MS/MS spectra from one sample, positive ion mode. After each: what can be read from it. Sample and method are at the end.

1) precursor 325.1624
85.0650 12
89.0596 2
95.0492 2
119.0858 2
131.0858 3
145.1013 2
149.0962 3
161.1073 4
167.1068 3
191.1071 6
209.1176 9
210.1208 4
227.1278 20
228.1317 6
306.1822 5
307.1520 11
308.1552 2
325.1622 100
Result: Ion C15H26NaO6+, likely [M+Na]+ of C15H26O6; structure open. A better scan would help confirm this. It comes off at 2.3 min.
Peak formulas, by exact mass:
85.0650 = C5H9O+
89.0596 = C4H9O2+
95.0492 = C6H7O+
119.0858 = C9H11+
131.0858 = C10H11+ (C5H15NaO6 lost)
145.1013 = C11H13+ (C4H13NaO6 lost)
149.0962 = C10H13O+ (C5H13NaO5 lost)
167.1068 = C10H15O2+ (C5H11NaO4 lost)
191.1071 = C12H15O2+ (C3H11NaO4 lost)
209.1176 = C12H17O3+ (C3H9NaO3 lost)
227.1278 = C12H19O4+ (C3H7NaO2 lost)
307.1520 = C15H24NaO5+ (H2O lost)
325.1622 = precursor

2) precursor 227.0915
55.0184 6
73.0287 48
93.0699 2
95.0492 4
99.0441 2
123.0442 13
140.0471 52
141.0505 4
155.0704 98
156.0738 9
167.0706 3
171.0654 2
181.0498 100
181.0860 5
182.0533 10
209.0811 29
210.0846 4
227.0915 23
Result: Likely COc1cc(C(=O)CCO)cc(OC)c1O (C11H14O5, [M+H]+). It comes off at 2.4 min.
Peak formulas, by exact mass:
55.0184 = C3H3O+ (C8H12O4 lost)
73.0287 = C3H5O2+ (C8H10O3 lost)
95.0492 = C6H7O+ (C5H8O4 lost)
123.0442 = C7H7O2+ (C4H8O3 lost)
140.0471 = C7H8O3+•
155.0704 = C8H11O3+ (C3H4O2 lost)
181.0498 = C9H9O4+ (C2H6O lost)
181.0860 = C10H13O3+ (CH2O2 lost)
209.0811 = C11H13O4+ (H2O lost)
227.0915 = precursor
Chance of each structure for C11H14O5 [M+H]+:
COc1cc(C(=O)CCO)cc(OC)c1O (0.73)
something else (0.27)

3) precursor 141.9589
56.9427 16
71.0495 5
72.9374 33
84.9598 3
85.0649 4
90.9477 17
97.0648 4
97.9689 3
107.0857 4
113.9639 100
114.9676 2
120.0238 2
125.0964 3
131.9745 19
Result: Likely inorganic or metal-containing ion. It comes off at 2.4 min.

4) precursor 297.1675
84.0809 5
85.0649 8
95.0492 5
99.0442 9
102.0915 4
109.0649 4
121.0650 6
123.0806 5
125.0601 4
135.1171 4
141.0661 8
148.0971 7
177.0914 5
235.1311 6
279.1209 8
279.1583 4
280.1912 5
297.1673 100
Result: Precursor loses H2O to 279.1583. Small ions: 148.0971 C6H14NO3+, 135.1171 C10H15+, 102.0915 C5H12NO+, 99.0442 C5H7O2+, 95.0492 C6H7O+, 85.0649 C5H9O+, 84.0809 C5H10N+. Often a marker: 84.0809 (lysine or pipecolate immonium); isomers are possible. No formula scored well. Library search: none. It comes off at 2.5 min.

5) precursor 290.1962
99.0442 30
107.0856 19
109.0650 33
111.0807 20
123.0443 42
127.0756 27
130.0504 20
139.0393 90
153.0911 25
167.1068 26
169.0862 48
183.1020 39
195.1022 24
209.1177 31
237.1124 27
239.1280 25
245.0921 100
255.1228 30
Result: Ion C14H28NO5+, likely [M+H]+ of C14H27NO5; structure open. A better scan would help confirm this. It comes off at 2.4 min.
Peak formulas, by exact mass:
99.0442 = C5H7O2+ (C9H21NO3 lost)
107.0856 = C8H11+ (C6H17NO5 lost)
109.0650 = C7H9O+ (C7H19NO4 lost)
111.0807 = C7H11O+ (C7H17NO4 lost)
123.0443 = C7H7O2+ (C7H21NO3 lost)
127.0756 = C7H11O2+ (C7H17NO3 lost)
130.0504 = C5H8NO3+ (C9H20O2 lost)
139.0393 = C7H7O3+ (C7H21NO2 lost)
153.0911 = C9H13O2+ (C5H15NO3 lost)
195.1022 = C11H15O3+ (C3H13NO2 lost)
209.1177 = C12H17O3+ (C2H11NO2 lost)

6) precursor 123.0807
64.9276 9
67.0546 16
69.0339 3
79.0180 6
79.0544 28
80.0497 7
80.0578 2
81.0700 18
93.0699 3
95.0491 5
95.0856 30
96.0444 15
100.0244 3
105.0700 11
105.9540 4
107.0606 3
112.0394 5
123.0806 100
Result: Ion C8H11O+, likely [M+H]+ of C8H10O; structure open. It comes off at 2.5 min.
Peak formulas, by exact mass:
67.0546 = C5H7+ (C3H4O lost)
69.0339 = C4H5O+ (C4H6 lost)
79.0180 = C5H3O+ (C3H8 lost)
79.0544 = C6H7+ (C2H4O lost)
81.0700 = C6H9+ (C2H2O lost)
93.0699 = C7H9+ (CH2O lost)
95.0491 = C6H7O+ (C2H4 lost)
95.0856 = C7H11+ (CO lost)
105.0700 = C8H9+ (H2O lost)
123.0806 = precursor

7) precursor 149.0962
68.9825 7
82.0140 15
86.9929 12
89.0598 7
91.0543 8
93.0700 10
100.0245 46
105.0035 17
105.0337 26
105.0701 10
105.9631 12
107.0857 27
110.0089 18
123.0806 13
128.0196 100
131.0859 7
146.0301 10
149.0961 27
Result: Tentative composition C10H13O+. Some main peaks are unassigned, so the spectrum may be mixed. It comes off at 2.4 min.

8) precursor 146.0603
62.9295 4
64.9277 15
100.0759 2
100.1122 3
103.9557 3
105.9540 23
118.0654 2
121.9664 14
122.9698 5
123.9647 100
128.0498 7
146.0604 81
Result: Tentative composition C9H8NO+. Some main peaks are unassigned, so the spectrum may be mixed. It comes off at 2.5 min.

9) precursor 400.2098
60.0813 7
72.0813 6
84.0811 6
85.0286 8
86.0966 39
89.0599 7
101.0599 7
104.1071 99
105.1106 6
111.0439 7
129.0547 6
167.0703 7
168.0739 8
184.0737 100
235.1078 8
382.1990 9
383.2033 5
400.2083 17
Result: Ion C16H35NO8P+, likely [M+H]+ of C16H34NO8P; structure open. It comes off at 2.3 min.
Peak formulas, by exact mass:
60.0813 = C3H10N+
72.0813 = C4H10N+
84.0811 = C5H10N+
85.0286 = C4H5O2+
86.0966 = C5H12N+
89.0599 = C4H9O2+
101.0599 = C5H9O2+
104.1071 = C5H14NO+
111.0439 = C6H7O2+
129.0547 = C6H9O3+
167.0703 = C9H11O3+
184.0737 = C5H15NO4P+
382.1990 = C16H33NO7P+ (H2O lost)
400.2083 = precursor

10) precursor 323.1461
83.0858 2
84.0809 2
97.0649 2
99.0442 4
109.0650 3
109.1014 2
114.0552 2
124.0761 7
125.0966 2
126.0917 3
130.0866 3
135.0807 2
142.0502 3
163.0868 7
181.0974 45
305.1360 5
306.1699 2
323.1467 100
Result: Composition C15H24NaO6+; not identified further. This ion alone may not settle the call. It comes off at 2.5 min.

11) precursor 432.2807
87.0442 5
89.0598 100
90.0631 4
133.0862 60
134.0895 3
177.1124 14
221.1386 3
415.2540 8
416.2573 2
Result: Likely Nonaethylene glycol, OCCOCCOCCOCCOCCOCCOCCOCCOCCO (C18H38O10, [M+NH4]+). It comes off at 2.5 min.
Peak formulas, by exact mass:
87.0442 = C4H7O2+
89.0598 = C4H9O2+
133.0862 = C6H13O3+
177.1124 = C8H17O4+
415.2540 = C18H39O10+ (NH3 lost)
Chance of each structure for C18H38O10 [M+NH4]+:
Nonaethylene glycol, OCCOCCOCCOCCOCCOCCOCCOCCOCCO (0.88)
something else (0.12)

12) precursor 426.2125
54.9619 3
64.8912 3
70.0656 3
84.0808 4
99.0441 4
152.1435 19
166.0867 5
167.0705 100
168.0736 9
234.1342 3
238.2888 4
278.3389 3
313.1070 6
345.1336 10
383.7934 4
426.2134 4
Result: Ion C21H32NO8+, likely [M+NH4]+ of C21H28O8; structure open. It comes off at 2.2 min.
Peak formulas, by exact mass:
152.1435 = C10H18N+
166.0867 = C9H12NO2+
167.0705 = C9H11O3+
313.1070 = C18H17O5+ (C3H15NO3 lost)
345.1336 = C19H21O6+ (C2H11NO2 lost)
426.2134 = precursor

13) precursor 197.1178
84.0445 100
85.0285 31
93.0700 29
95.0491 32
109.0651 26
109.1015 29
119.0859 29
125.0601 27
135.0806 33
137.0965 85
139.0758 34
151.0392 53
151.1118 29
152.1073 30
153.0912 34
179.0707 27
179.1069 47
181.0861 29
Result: Composition C11H17O3+; not identified further. It comes off at 2.4 min.
Peak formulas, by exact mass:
85.0285 = C4H5O2+ (C7H12O lost)
93.0700 = C7H9+ (C4H8O3 lost)
95.0491 = C6H7O+ (C5H10O2 lost)
109.0651 = C7H9O+ (C4H8O2 lost)
109.1015 = C8H13+ (C3H4O3 lost)
119.0859 = C9H11+ (C2H6O3 lost)
125.0601 = C7H9O2+ (C4H8O lost)
135.0806 = C9H11O+ (C2H6O2 lost)
137.0965 = C9H13O+ (C2H4O2 lost)
139.0758 = C8H11O2+ (C3H6O lost)
151.1118 = C10H15O+ (CH2O2 lost)
153.0912 = C9H13O2+ (C2H4O lost)
179.1069 = C11H15O2+ (H2O lost)
181.0861 = C10H13O3+ (CH4 lost)

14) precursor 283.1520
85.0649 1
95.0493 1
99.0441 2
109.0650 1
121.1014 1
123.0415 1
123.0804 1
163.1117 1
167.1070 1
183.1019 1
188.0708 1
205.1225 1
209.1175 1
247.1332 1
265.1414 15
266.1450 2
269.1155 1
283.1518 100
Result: Ion C13H24NaO5+, likely [M+Na]+ of C13H24O5; structure open. It comes off at 2.4 min.
Peak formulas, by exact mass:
85.0649 = C5H9O+ (C8H15NaO4 lost)
95.0493 = C6H7O+ (C7H17NaO4 lost)
99.0441 = C5H7O2+ (C8H17NaO3 lost)
109.0650 = C7H9O+ (C6H15NaO4 lost)
121.1014 = C9H13+ (C4H11NaO5 lost)
123.0415 = C5H8NaO2+ (C8H16O3 lost)
123.0804 = C8H11O+ (C5H13NaO4 lost)
163.1117 = C11H15O+ (C2H9NaO4 lost)
167.1070 = C10H15O2+ (C3H9NaO3 lost)
183.1019 = C10H15O3+ (C3H9NaO2 lost)
205.1225 = C13H17O2+ (H7NaO3 lost)
209.1175 = C12H17O3+ (CH7NaO2 lost)
265.1414 = C13H22NaO4+ (H2O lost)
283.1518 = precursor

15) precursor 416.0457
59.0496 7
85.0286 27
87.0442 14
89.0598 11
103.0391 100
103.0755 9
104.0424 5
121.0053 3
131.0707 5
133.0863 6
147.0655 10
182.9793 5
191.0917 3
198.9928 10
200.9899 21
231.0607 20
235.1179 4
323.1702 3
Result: Small ions: 147.0655 C6H11O4+, 133.0863 C6H13O3+, 103.0755 C5H11O2+, 103.0391 C4H7O3+, 89.0598 C4H9O2+, 87.0442 C4H7O2+, 85.0286 C4H5O2+, 59.0496 C3H7O+. No formula scored well. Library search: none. It comes off at 2.5 min.

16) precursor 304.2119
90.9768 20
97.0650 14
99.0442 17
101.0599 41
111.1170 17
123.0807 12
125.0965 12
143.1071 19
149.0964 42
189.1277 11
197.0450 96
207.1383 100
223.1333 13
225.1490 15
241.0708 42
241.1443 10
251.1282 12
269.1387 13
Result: Ion C15H30NO5+, likely [M+NH4]+ of C15H26O5; structure open. A better scan would help confirm this. It comes off at 2.4 min.
Peak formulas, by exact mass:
97.0650 = C6H9O+
99.0442 = C5H7O2+
101.0599 = C5H9O2+
111.1170 = C8H15+ (C7H15NO5 lost)
123.0807 = C8H11O+ (C7H19NO4 lost)
125.0965 = C8H13O+ (C7H17NO4 lost)
143.1071 = C8H15O2+ (C7H15NO3 lost)
149.0964 = C10H13O+ (C5H17NO4 lost)
189.1277 = C13H17O+ (C2H13NO4 lost)
207.1383 = C13H19O2+ (C2H11NO3 lost)
223.1333 = C13H19O3+ (C2H11NO2 lost)
225.1490 = C13H21O3+ (C2H9NO2 lost)
241.1443 = C13H21O4+ (C2H9NO lost)

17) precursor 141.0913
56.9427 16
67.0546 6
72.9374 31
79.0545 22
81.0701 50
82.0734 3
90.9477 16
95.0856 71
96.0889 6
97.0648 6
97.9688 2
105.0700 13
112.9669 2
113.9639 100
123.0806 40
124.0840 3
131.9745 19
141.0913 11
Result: Composition C8H13O2+; not identified further. It comes off at 2.5 min.
Peak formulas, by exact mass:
67.0546 = C5H7+ (C3H6O2 lost)
79.0545 = C6H7+ (C2H6O2 lost)
81.0701 = C6H9+ (C2H4O2 lost)
95.0856 = C7H11+ (CH2O2 lost)
97.0648 = C6H9O+ (C2H4O lost)
105.0700 = C8H9+ (2 H2O lost)
123.0806 = C8H11O+ (H2O lost)
141.0913 = precursor

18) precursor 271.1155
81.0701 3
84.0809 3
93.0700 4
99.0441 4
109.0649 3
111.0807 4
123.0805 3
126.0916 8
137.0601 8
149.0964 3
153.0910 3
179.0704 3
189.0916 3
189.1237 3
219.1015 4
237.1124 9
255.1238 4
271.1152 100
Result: Small ions: 126.0916 C7H12NO+, 111.0807 C7H11O+, 109.0649 C7H9O+, 99.0441 C5H7O2+, 93.0700 C7H9+, 84.0809 C5H10N+, 81.0701 C6H9+. Often a marker: 84.0809 (lysine or pipecolate immonium); isomers are possible. No formula scored well. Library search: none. It comes off at 2.5 min.

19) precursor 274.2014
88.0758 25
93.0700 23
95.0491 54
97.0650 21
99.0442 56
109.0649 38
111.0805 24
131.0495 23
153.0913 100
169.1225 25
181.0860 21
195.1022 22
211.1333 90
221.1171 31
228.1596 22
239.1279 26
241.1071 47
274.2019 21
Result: Tentative composition C14H28NO4+. It comes off at 2.3 min.
Peak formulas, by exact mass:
93.0700 = C7H9+ (C7H19NO4 lost)
95.0491 = C6H7O+ (C8H21NO3 lost)
97.0650 = C6H9O+ (C8H19NO3 lost)
99.0442 = C5H7O2+ (C9H21NO2 lost)
109.0649 = C7H9O+ (C7H19NO3 lost)
111.0805 = C7H11O+ (C7H17NO3 lost)
131.0495 = C9H7O+ (C5H21NO3 lost)
169.1225 = C10H17O2+ (C4H11NO2 lost)
211.1333 = C12H19O3+ (C2H9NO lost)
228.1596 = C12H22NO3+ (C2H6O lost)
274.2019 = precursor

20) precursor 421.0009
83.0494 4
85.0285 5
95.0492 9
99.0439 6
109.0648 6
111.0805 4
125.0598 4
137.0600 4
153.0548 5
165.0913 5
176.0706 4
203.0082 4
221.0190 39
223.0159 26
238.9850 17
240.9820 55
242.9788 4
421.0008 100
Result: Small ions: 165.0913 C10H13O2+, 153.0548 C8H9O3+, 137.0600 C8H9O2+, 125.0598 C7H9O2+, 111.0805 C7H11O+, 109.0648 C7H9O+, 99.0439 C5H7O2+, 95.0492 C6H7O+, 85.0285 C4H5O2+, 83.0494 C5H7O+. No formula scored well. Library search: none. It comes off at 2.4 min.

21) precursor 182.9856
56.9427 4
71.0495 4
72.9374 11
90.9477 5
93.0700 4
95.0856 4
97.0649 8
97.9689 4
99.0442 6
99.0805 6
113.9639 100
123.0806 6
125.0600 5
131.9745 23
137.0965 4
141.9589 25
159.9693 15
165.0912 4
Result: Likely inorganic or metal-containing ion. It comes off at 2.3 min.

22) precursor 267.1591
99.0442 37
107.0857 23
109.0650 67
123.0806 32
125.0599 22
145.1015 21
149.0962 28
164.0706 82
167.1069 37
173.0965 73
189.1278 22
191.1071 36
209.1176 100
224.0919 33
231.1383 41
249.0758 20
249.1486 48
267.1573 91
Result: Ion C15H23O4+, likely [M+H]+ of C15H22O4; structure open. It comes off at 2.4 min.
Peak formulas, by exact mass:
99.0442 = C5H7O2+ (C10H16O2 lost)
107.0857 = C8H11+ (C7H12O4 lost)
109.0650 = C7H9O+ (C8H14O3 lost)
123.0806 = C8H11O+ (C7H12O3 lost)
125.0599 = C7H9O2+ (C8H14O2 lost)
145.1015 = C11H13+ (C4H10O4 lost)
149.0962 = C10H13O+ (C5H10O3 lost)
167.1069 = C10H15O2+ (C5H8O2 lost)
173.0965 = C12H13O+ (C3H10O3 lost)
189.1278 = C13H17O+ (C2H6O3 lost)
191.1071 = C12H15O2+ (C3H8O2 lost)
209.1176 = C12H17O3+ (C3H6O lost)
231.1383 = C15H19O2+ (2 H2O lost)
249.1486 = C15H21O3+ (H2O lost)
267.1573 = precursor
Chance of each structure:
Dihydroartemisinin, CC1CCC2C(C)C(O)OC3OC4(C)CCC1C32OO4 as [M+H-H2O]+ (0.16)
Xanthoxic acid, CC(C=CC12OC1(C)CC(O)CC2(C)C)=CC(=O)O as [M+H]+ (0.03)
C#CC=CCC1OC2CC1OC(CC)C(O)CC2O as [M+H]+ (0.03)
something else (0.78)

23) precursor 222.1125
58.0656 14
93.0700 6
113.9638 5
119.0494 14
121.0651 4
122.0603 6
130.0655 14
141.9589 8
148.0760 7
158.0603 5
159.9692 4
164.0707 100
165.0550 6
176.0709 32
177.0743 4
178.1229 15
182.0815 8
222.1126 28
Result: Ion C12H16NO3+, likely [M+H]+ of C12H15NO3; structure open. It comes off at 2.3 min.
Peak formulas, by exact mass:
58.0656 = C3H8N+ (C9H8O3 lost)
93.0700 = C7H9+ (C5H7NO3 lost)
119.0494 = C8H7O+ (C4H9NO2 lost)
122.0603 = C7H8NO+ (C5H8O2 lost)
130.0655 = C9H8N+ (C3H8O3 lost)
148.0760 = C9H10NO+ (C3H6O2 lost)
158.0603 = C10H8NO+ (C2H8O2 lost)
164.0707 = C9H10NO2+ (C3H6O lost)
165.0550 = C9H9O3+ (C3H7N lost)
176.0709 = C10H10NO2+ (C2H6O lost)
178.1229 = C11H16NO+ (CO2 lost)
182.0815 = C9H12NO3+ (C3H4 lost)
222.1126 = precursor

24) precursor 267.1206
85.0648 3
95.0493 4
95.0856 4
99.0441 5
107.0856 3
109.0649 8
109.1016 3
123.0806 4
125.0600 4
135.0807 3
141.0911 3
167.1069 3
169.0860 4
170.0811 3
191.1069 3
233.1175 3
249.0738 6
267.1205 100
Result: Ion C12H20NaO5+, likely [M+Na]+ of C12H20O5; structure open. A better scan would help confirm this. It comes off at 2.2 min.
Peak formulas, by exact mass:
85.0648 = C5H9O+ (C7H11NaO4 lost)
95.0493 = C6H7O+ (C6H13NaO4 lost)
95.0856 = C7H11+ (C5H9NaO5 lost)
99.0441 = C5H7O2+ (C7H13NaO3 lost)
107.0856 = C8H11+ (C4H9NaO5 lost)
109.0649 = C7H9O+ (C5H11NaO4 lost)
109.1016 = C8H13+ (C4H7NaO5 lost)
123.0806 = C8H11O+ (C4H9NaO4 lost)
125.0600 = C7H9O2+ (C5H11NaO3 lost)
135.0807 = C9H11O+ (C3H9NaO4 lost)
141.0911 = C8H13O2+ (C4H7NaO3 lost)
167.1069 = C10H15O2+ (C2H5NaO3 lost)
169.0860 = C9H13O3+ (C3H7NaO2 lost)
191.1069 = C12H15O2+ (H5NaO3 lost)
267.1205 = precursor

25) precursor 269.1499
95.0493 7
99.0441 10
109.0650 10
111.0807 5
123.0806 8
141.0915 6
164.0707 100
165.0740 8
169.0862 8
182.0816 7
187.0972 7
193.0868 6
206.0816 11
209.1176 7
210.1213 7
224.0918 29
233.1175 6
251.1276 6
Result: Ion C13H21N2O4+, likely [M+NH4]+ of C13H17NO4; structure open. A better scan would help confirm this. It comes off at 2.4 min.
Peak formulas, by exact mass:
95.0493 = C6H7O+ (C7H14N2O3 lost)
99.0441 = C5H7O2+ (C8H14N2O2 lost)
109.0650 = C7H9O+ (C6H12N2O3 lost)
111.0807 = C7H11O+ (C6H10N2O3 lost)
123.0806 = C8H11O+ (C5H10N2O3 lost)
141.0915 = C8H13O2+ (C5H8N2O2 lost)
164.0707 = C9H10NO2+ (C4H11NO2 lost)
169.0862 = C9H13O3+ (C4H8N2O lost)
182.0816 = C9H12NO3+ (C4H9NO lost)
187.0972 = C9H15O4+ (C4H6N2 lost)
193.0868 = C11H13O3+ (C2H8N2O lost)
206.0816 = C11H12NO3+ (C2H9NO lost)
209.1176 = C12H17O3+ (CH4N2O lost)
224.0918 = C11H14NO4+ (C2H7N lost)

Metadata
Organism or sample type: Homo sapiens
Acquired on: Q Exactive
Study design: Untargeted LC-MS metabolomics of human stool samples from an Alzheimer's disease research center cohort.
Material: stool
Study: U19 Stanford ADRC Samples
MassIVE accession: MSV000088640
